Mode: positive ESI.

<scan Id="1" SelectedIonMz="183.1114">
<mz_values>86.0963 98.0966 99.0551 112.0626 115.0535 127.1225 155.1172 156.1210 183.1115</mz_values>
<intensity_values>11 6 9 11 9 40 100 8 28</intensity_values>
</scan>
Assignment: C9H15N2O2+; most likely C9H14N2O2 as [M+H]+. No structure assigned. Confidence 0.79. Eluted at 3.5 min.
Peak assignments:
  86.0963: C5H12N+
  98.0966: C6H12N+
  99.0551: C4H7N2O+
  127.1225: C7H15N2+
  155.1172: C8H15N2O+
  183.1115: C9H15N2O2+ (precursor)
Candidates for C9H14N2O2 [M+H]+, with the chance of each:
  Cyclo(dehydroala-Leu), C=C1NC(=O)C(CC(C)C)NC1=O, p=0.25
  Brevibactin B, CC=C1NC(=O)C(C(C)C)NC1=O, p=0.04
  none of these, p=0.71

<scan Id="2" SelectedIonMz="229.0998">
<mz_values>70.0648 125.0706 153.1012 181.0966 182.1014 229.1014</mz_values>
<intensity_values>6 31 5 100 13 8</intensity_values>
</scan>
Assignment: Tentatively cyclo(methionylpropyl), CSCCC1NC(=O)C2CCCN2C1=O or a related isomer (C10H16N2O2S, [M+H]+). Confidence 0.60. Eluted at 1.3 min.
Peak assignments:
  70.0648: C4H8N+
  125.0706: C6H9N2O+
  153.1012: C8H13N2O+
  181.0966: C9H13N2O2+
  229.1014: C10H17N2O2S+ (precursor)
Candidates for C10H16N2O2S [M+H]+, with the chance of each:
  cyclo(methionylpropyl), CSCCC1NC(=O)C2CCCN2C1=O, p=0.60
  none of these, p=0.40

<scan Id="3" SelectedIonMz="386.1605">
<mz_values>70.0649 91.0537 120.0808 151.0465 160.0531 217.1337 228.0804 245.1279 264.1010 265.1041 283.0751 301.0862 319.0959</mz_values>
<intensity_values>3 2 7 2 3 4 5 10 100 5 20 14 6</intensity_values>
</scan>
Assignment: Ranked ion formulas (unconfirmed): C18H28NO6S+ (95% of fragment height). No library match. Eluted at 4.7 min.

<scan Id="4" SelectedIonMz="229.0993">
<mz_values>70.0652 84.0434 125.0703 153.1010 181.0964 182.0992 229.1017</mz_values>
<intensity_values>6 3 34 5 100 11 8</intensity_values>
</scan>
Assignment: Tentatively cyclo(methionylpropyl), CSCCC1NC(=O)C2CCCN2C1=O or a related isomer (C10H16N2O2S, [M+H]+). Confidence 0.60. Eluted at 2.6 min.
Peak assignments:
  70.0652: C4H8N+
  125.0703: C6H9N2O+
  153.1010: C8H13N2O+
  181.0964: C9H13N2O2+
  229.1017: C10H17N2O2S+ (precursor)
Candidates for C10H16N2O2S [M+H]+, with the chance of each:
  cyclo(methionylpropyl), CSCCC1NC(=O)C2CCCN2C1=O, p=0.60
  none of these, p=0.40

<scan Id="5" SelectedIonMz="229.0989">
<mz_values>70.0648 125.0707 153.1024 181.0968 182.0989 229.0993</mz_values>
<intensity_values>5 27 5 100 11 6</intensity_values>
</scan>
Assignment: Tentatively cyclo(methionylpropyl), CSCCC1NC(=O)C2CCCN2C1=O or a related isomer (C10H16N2O2S, [M+H]+). Confidence 0.60. Eluted at 3.1 min.
Peak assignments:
  70.0648: C4H8N+
  125.0707: C6H9N2O+
  153.1024: C8H13N2O+
  181.0968: C9H13N2O2+
  229.0993: C10H17N2O2S+ (precursor)
Candidates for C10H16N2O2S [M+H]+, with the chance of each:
  cyclo(methionylpropyl), CSCCC1NC(=O)C2CCCN2C1=O, p=0.60
  none of these, p=0.40

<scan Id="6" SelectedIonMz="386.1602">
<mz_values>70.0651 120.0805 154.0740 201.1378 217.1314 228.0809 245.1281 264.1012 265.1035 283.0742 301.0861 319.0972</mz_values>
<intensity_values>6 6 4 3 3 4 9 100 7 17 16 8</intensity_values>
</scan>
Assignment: Small ions: 70.0651 C4H8N+. Formula: undetermined. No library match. Eluted at 4.7 min.

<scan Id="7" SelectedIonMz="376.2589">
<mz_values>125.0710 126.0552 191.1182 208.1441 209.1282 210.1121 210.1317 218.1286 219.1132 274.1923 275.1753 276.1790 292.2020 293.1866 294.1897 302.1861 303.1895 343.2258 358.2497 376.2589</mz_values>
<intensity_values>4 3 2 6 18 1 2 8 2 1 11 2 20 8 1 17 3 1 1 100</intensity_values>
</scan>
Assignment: Likely CC(C)(C)C(=O)Nc1cc(NC(=O)C(C)(C)C)cc(NC(=O)C(C)(C)C)c1 (C21H33N3O3, [M+H]+). Class: Benzene and substituted derivatives. Confidence 0.71. Eluted at 9.5 min.
Peak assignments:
  125.0710: C6H9N2O+
  126.0552: C6H8NO2+
  191.1182: C11H15N2O+
  208.1441: C11H18N3O+
  209.1282: C11H17N2O2+
  210.1121: C11H16NO3+
  218.1286: C12H16N3O+
  219.1132: C12H15N2O2+
  274.1923: C16H24N3O+
  275.1753: C16H23N2O2+
  302.1861: C17H24N3O2+
  358.2497: C21H32N3O2+
  376.2589: C21H34N3O3+ (precursor)
Candidates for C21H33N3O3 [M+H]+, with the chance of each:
  CC(C)(C)C(=O)Nc1cc(NC(=O)C(C)(C)C)cc(NC(=O)C(C)(C)C)c1, p=0.71
  none of these, p=0.29

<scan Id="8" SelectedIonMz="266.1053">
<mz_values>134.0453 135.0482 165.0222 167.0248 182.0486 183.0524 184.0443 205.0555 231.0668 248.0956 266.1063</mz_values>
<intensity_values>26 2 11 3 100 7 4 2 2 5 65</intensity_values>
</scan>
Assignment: Likely CSc1nc(NCC=C(C)CO)c2[nH]cnc2n1 (C11H15N5OS, [M+H]+). Class: Imidazopyrimidines. Confidence 0.73. Eluted at 5.0 min.
Peak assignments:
  134.0453: C5H4N5+
  165.0222: C6H5N4S+
  182.0486: C6H8N5S+
  248.0956: C11H14N5S+
  266.1063: C11H16N5OS+ (precursor)
Candidates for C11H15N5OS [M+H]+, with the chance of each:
  CSc1nc(NCC=C(C)CO)c2[nH]cnc2n1, p=0.73
  none of these, p=0.27

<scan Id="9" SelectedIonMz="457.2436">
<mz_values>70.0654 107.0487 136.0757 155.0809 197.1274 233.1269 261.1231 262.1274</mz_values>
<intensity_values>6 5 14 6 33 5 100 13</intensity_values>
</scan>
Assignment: Tentatively Mabetailiamide, CC(C)C1NC(=O)C2CCCN2C(=O)C(Cc2ccc(O)cc2)NC(=O)C2CCCN2C1=O or a related isomer (C24H32N4O5, [M+H]+). Class: Carboxylic acids and derivatives. Confidence 0.60. Eluted at 1.9 min.
Peak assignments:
  70.0654: C4H8N+
  107.0487: C7H7O+
  136.0757: C8H10NO+
  155.0809: C7H11N2O2+
  197.1274: C10H17N2O2+
  233.1269: C13H17N2O2+
  261.1231: C14H17N2O3+
Candidates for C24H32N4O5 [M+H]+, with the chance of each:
  Mabetailiamide, CC(C)C1NC(=O)C2CCCN2C(=O)C(Cc2ccc(O)cc2)NC(=O)C2CCCN2C1=O, p=0.60
  none of these, p=0.40

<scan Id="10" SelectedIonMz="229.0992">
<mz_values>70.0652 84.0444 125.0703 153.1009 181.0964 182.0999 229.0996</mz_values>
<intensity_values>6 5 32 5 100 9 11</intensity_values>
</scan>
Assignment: Tentatively cyclo(methionylpropyl), CSCCC1NC(=O)C2CCCN2C1=O or a related isomer (C10H16N2O2S, [M+H]+). Confidence 0.60. Eluted at 2.6 min.
Peak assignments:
  70.0652: C4H8N+
  84.0444: C4H6NO+
  125.0703: C6H9N2O+
  153.1009: C8H13N2O+
  181.0964: C9H13N2O2+
  229.0996: C10H17N2O2S+ (precursor)
Candidates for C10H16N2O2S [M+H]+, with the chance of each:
  cyclo(methionylpropyl), CSCCC1NC(=O)C2CCCN2C1=O, p=0.60
  none of these, p=0.40

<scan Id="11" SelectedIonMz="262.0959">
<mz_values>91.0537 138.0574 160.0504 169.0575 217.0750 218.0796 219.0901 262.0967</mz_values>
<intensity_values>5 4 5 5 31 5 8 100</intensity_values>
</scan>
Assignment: Tentatively 10H-indolo[3,2-b]quinoline-11-carboxamide, NC(=O)c1c2ccccc2nc2c1[nH]c1ccccc12 (C16H11N3O, [M+H]+). Confidence 0.61. Eluted at 4.6 min.
Peak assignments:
  91.0537: C7H7+
  160.0504: C8H6N3O+
  217.0750: C15H9N2+
  219.0901: C15H11N2+
  262.0967: C16H12N3O+ (precursor)
Candidates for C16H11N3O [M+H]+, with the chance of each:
  10H-indolo[3,2-b]quinoline-11-carboxamide, NC(=O)c1c2ccccc2nc2c1[nH]c1ccccc12, p=0.61
  none of these, p=0.39

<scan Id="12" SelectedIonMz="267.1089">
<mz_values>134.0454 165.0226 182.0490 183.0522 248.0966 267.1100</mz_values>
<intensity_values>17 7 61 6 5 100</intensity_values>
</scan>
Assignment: Tentatively CSc1nc(NCC=C(C)CO)c2[nH]cnc2n1 (C11H15N5OS, [M+H]+). The selected precursor is its M+1 isotope peak. Confidence 0.57. Eluted at 4.7 min.

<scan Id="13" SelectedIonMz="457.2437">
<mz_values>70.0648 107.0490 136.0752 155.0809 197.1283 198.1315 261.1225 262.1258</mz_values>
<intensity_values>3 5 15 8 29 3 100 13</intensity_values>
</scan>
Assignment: Tentatively Mabetailiamide, CC(C)C1NC(=O)C2CCCN2C(=O)C(Cc2ccc(O)cc2)NC(=O)C2CCCN2C1=O or a related isomer (C24H32N4O5, [M+H]+). Class: Carboxylic acids and derivatives. Confidence 0.60. Eluted at 1.9 min.
Peak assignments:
  107.0490: C7H7O+
  136.0752: C8H10NO+
  155.0809: C7H11N2O2+
  197.1283: C10H17N2O2+
  261.1225: C14H17N2O3+
Candidates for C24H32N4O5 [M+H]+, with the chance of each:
  Mabetailiamide, CC(C)C1NC(=O)C2CCCN2C(=O)C(Cc2ccc(O)cc2)NC(=O)C2CCCN2C1=O, p=0.60
  none of these, p=0.40

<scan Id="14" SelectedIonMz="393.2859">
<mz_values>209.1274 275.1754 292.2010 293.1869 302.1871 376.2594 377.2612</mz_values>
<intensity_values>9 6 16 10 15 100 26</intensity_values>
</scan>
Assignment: Tentatively CC(C)(C)C(=O)Nc1cc(NC(=O)C(C)(C)C)cc(NC(=O)C(C)(C)C)c1 (C21H33N3O3, [M+NH4]+). Class: Benzene and substituted derivatives. Confidence 0.51. Eluted at 9.5 min.
Peak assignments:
  209.1274: C11H17N2O2+
  275.1754: C16H23N2O2+
  292.2010: C16H26N3O2+
  293.1869: C16H25N2O3+
  376.2594: C21H34N3O3+
Candidates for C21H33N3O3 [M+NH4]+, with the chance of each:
  CC(C)(C)C(=O)Nc1cc(NC(=O)C(C)(C)C)cc(NC(=O)C(C)(C)C)c1, p=0.51
  N-[3,5-bis(2-methylbutanoylamino)phenyl]-2-methylbutanamide, CCC(C)C(=O)Nc1cc(NC(=O)C(C)CC)cc(NC(=O)C(C)CC)c1, p=0.05
  none of these, p=0.44

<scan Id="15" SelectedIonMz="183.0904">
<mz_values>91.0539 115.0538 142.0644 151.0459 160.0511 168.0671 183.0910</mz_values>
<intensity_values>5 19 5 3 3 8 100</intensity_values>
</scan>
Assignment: Likely Harman, Cc1nccc2c1[nH]c1ccccc12 (C12H10N2, [M+H]+). Class: Harmala alkaloids. Confidence 0.88. Eluted at 4.0 min.
Peak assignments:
  91.0539: C7H7+
  115.0538: C9H7+
  142.0644: C10H8N+
  183.0910: C12H11N2+ (precursor)
Candidates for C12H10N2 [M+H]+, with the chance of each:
  Harman, Cc1nccc2c1[nH]c1ccccc12, p=0.88
  none of these, p=0.12

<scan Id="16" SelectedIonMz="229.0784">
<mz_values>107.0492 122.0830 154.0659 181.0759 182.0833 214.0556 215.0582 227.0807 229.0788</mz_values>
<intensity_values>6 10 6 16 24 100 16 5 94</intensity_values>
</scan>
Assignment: C13H13N2S+; most likely C13H12N2S as [M+H]+. No structure assigned. A better scan would help confirm this. Confidence 0.92. Eluted at 6.2 min.
Peak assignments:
  154.0659: C11H8N+
  181.0759: C12H9N2+
  229.0788: C13H13N2S+ (precursor)
Candidates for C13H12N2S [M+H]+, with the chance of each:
  1-methyl-4-methylthio-beta-carboline, CSc1cnc(C)c2[nH]c3ccccc3c12, p=0.37
  CSc1ccc2c(c1)[nH]c1c(C)nccc12 (in silico), p=0.03
  none of these, p=0.60

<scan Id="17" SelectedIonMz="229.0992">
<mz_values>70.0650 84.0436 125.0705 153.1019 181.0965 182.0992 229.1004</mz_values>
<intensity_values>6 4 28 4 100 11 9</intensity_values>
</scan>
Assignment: Tentatively cyclo(methionylpropyl), CSCCC1NC(=O)C2CCCN2C1=O or a related isomer (C10H16N2O2S, [M+H]+). Confidence 0.60. Eluted at 2.6 min.
Peak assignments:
  70.0650: C4H8N+
  125.0705: C6H9N2O+
  181.0965: C9H13N2O2+
  229.1004: C10H17N2O2S+ (precursor)
Candidates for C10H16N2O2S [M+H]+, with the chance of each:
  cyclo(methionylpropyl), CSCCC1NC(=O)C2CCCN2C1=O, p=0.60
  none of these, p=0.40

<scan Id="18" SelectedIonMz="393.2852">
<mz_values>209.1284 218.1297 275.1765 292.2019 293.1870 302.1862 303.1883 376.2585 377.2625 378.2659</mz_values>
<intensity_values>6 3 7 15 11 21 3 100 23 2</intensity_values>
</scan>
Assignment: Tentatively CC(C)(C)C(=O)Nc1cc(NC(=O)C(C)(C)C)cc(NC(=O)C(C)(C)C)c1 (C21H33N3O3, [M+NH4]+). Confidence 0.51. Eluted at 9.5 min.
Peak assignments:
  209.1284: C11H17N2O2+
  275.1765: C16H23N2O2+
  292.2019: C16H26N3O2+
  293.1870: C16H25N2O3+
  376.2585: C21H34N3O3+
Candidates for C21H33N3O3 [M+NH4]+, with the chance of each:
  CC(C)(C)C(=O)Nc1cc(NC(=O)C(C)(C)C)cc(NC(=O)C(C)(C)C)c1, p=0.51
  N-[3,5-bis(2-methylbutanoylamino)phenyl]-2-methylbutanamide, CCC(C)C(=O)Nc1cc(NC(=O)C(C)CC)cc(NC(=O)C(C)CC)c1, p=0.05
  none of these, p=0.44

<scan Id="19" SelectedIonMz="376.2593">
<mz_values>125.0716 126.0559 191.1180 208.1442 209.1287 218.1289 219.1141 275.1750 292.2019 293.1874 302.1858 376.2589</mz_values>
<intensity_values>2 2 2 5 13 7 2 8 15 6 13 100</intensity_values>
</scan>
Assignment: Likely CC(C)(C)C(=O)Nc1cc(NC(=O)C(C)(C)C)cc(NC(=O)C(C)(C)C)c1 (C21H33N3O3, [M+H]+). Confidence 0.71. Eluted at 9.5 min.
Peak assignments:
  125.0716: C6H9N2O+
  126.0559: C6H8NO2+
  191.1180: C11H15N2O+
  208.1442: C11H18N3O+
  209.1287: C11H17N2O2+
  218.1289: C12H16N3O+
  219.1141: C12H15N2O2+
  275.1750: C16H23N2O2+
  302.1858: C17H24N3O2+
  376.2589: C21H34N3O3+ (precursor)
Candidates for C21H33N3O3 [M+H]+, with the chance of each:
  CC(C)(C)C(=O)Nc1cc(NC(=O)C(C)(C)C)cc(NC(=O)C(C)(C)C)c1, p=0.71
  none of these, p=0.29

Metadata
Sample origin: Burkholderia
Mass spectrometer: impact
Time: 24 h
Extract: ethyl acetate
Strain: Burkholderia thailandensis E264
Medium: LB
Project: Burkholderia trimethoprim LB
